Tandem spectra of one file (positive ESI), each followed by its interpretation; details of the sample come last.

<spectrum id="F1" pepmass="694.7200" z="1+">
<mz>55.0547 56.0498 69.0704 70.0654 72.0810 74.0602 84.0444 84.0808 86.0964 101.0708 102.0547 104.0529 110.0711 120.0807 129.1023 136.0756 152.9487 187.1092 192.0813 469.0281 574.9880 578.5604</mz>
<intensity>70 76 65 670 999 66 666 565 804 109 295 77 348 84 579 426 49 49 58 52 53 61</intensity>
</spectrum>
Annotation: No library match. Ranked ion formulas (unconfirmed): C49H92N+ (score 0.42, explains 44%). Low-mass fragments fit 136.0756 C8H10NO+, 129.1023 C6H13N2O+, 120.0807 C8H10N+, 110.0711 C5H8N3+, 102.0547 C4H8NO2+, 101.0708 C4H9N2O+, 86.0964 C5H12N+, 84.0808 C5H10N+, 84.0444 C4H6NO+, 74.0602 C3H8NO+, 72.0810 C4H10N+, 70.0654 C4H8N+, 56.0498 C3H6N+, 55.0547 C4H7+. Possible markers: 136.0756 (tyrosine immonium), 110.0711 (histidine immonium), 86.0964 (leucine or isoleucine immonium). Eluted at 4.0 min.

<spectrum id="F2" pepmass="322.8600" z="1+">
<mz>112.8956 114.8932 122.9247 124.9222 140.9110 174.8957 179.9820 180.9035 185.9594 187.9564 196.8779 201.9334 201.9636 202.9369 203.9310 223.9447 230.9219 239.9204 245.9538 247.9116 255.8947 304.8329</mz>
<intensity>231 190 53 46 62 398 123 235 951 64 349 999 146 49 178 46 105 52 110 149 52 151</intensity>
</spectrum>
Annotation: Reads as inorganic or metal-containing ion. (p = 0.65). Eluted at 0.2 min.

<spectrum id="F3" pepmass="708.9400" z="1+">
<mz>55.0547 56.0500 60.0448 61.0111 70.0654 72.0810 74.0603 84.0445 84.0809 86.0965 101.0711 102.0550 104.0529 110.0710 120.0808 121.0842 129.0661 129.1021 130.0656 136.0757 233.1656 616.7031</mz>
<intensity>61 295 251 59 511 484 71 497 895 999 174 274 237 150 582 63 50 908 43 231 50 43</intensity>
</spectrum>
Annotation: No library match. No confident formula. Low-mass fragments fit 136.0757 C8H10NO+, 129.1021 C6H13N2O+, 129.0661 C5H9N2O2+, 120.0808 C8H10N+, 110.0710 C5H8N3+, 102.0550 C4H8NO2+, 101.0711 C4H9N2O+, 86.0965 C5H12N+, 84.0809 C5H10N+, 84.0445 C4H6NO+, 74.0603 C3H8NO+, 72.0810 C4H10N+, 70.0654 C4H8N+, 60.0448 C2H6NO+, 56.0500 C3H6N+, 55.0547 C4H7+. Possible markers: 136.0757 (tyrosine immonium), 120.0808 (phenylalanine immonium), 86.0965 (leucine or isoleucine immonium). Eluted at 3.8 min.

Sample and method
Organism or sample type: Mus musculus
Instrument: Q Exactive
Preparation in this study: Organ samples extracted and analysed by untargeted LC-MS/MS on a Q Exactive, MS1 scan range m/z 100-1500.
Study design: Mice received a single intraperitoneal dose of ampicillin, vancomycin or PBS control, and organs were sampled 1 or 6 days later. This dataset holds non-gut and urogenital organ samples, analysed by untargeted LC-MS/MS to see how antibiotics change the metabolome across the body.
Sample: material: brain; sex: female
Dataset: ABX 3D Mouse Plates 22-28
Tags: 3DMouse
